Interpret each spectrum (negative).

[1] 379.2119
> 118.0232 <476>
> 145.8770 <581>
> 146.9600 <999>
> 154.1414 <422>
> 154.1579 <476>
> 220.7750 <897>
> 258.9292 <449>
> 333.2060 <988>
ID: Precursor loses CH2O2 to 333.2060. Ion formula probably C21H31O6-. Much of the strong signal is not assigned to this ion.

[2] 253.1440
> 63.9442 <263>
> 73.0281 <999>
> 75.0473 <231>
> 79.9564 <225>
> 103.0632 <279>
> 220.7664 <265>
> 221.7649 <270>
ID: Ion formula probably C14H21O4-. A better scan would help confirm this. Much of the strong signal is not assigned to this ion.

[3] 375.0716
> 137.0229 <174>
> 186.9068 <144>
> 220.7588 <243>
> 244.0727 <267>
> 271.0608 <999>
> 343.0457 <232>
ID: Precursor loses CH4O to 343.0457. Peaks explained: 343.0457 C17H11O8-, 271.0608 C15H11O5-. Ion formula probably C18H15O9-. Confidence 0.69.
Ranked candidates for C18H16O9 [M-H]-: 0.11 COC(=O)c1cc(O)c(C)c(O)c1Oc1c(C=O)c(O)cc(C)c1C(=O)O | 0.89 other

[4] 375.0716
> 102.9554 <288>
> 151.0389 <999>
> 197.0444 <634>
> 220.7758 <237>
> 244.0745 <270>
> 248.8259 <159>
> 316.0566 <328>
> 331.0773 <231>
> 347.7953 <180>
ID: Ion formula C18H15O9-; adduct and structure open. A better scan would help confirm this.

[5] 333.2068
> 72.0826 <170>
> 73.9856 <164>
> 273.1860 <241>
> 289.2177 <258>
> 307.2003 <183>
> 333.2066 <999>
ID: Precursor loses CO2 to 289.2177, C2H4O2 to 273.1860. Fragment formulas: 289.2177 C19H29O2-, 273.1860 C18H25O2-. Ion formula C20H29O4-; adduct and structure open.

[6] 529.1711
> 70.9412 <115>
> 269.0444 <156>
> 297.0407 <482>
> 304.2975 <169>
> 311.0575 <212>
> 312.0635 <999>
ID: C27H29O11-; most likely C27H30O11 as [M-H]-. No structure assigned. A better scan would help confirm this. Confidence 0.89.
Ranked candidates for C27H30O11 [M-H]-: 0.19 C=C(C)C(O)Cc1c(O)cc(O)c2c(=O)c(OC3OC(C)C(O)C(O)C3O)c(-c3ccc(OC)cc3)oc12 | 0.81 other

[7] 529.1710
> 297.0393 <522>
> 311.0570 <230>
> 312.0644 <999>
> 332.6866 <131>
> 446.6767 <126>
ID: C27H29O11-; most likely C27H30O11 as [M-H]-. No structure assigned. A better scan would help confirm this. Confidence 0.89.
Ranked candidates for C27H30O11 [M-H]-: 0.19 C=C(C)C(O)Cc1c(O)cc(O)c2c(=O)c(OC3OC(C)C(O)C(O)C3O)c(-c3ccc(OC)cc3)oc12 | 0.81 other

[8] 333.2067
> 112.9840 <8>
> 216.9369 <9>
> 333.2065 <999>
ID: Ion formula C20H29O4-; adduct and structure open. A better scan would help confirm this.

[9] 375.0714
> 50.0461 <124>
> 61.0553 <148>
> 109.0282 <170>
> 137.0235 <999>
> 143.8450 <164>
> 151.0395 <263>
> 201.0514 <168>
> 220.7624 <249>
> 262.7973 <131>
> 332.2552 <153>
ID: Main product ions: 151.0395 C8H7O3-, 137.0235 C7H5O3-. Ion formula probably C18H15O9-.

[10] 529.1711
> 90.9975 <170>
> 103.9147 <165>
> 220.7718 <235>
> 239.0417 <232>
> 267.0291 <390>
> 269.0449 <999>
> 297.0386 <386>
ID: C27H29O11-; most likely C27H30O11 as [M-H]-. No structure assigned. A better scan would help confirm this. Confidence 0.89.
Ranked candidates for C27H30O11 [M-H]-: 0.19 C=C(C)C(O)Cc1c(O)cc(O)c2c(=O)c(OC3OC(C)C(O)C(O)C3O)c(-c3ccc(OC)cc3)oc12 | 0.81 other

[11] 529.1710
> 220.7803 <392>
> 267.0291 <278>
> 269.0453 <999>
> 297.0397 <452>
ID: C27H29O11-; most likely C27H30O11 as [M-H]-. No structure assigned. A better scan would help confirm this. Confidence 0.89.
Ranked candidates for C27H30O11 [M-H]-: 0.19 C=C(C)C(O)Cc1c(O)cc(O)c2c(=O)c(OC3OC(C)C(O)C(O)C3O)c(-c3ccc(OC)cc3)oc12 | 0.81 other

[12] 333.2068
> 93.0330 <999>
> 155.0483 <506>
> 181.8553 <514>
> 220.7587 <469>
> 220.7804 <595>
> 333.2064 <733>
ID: Ion formula probably C20H29O4-. Much of the strong signal is not assigned to this ion.

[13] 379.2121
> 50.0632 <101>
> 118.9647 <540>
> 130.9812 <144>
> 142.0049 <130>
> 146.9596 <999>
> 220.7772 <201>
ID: Ion formula probably C21H31O6-. A better scan would help confirm this. Much of the strong signal is not assigned to this ion.

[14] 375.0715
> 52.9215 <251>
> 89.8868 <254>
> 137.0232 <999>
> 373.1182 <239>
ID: Ion formula probably C18H15O9-.

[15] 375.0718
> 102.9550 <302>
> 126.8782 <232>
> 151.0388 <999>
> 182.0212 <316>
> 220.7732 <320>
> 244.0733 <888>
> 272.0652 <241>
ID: Ion formula probably C18H15O9-.

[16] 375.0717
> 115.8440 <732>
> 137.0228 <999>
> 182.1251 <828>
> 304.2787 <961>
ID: Ion formula probably C18H15O9-. Much of the strong signal is not assigned to this ion.
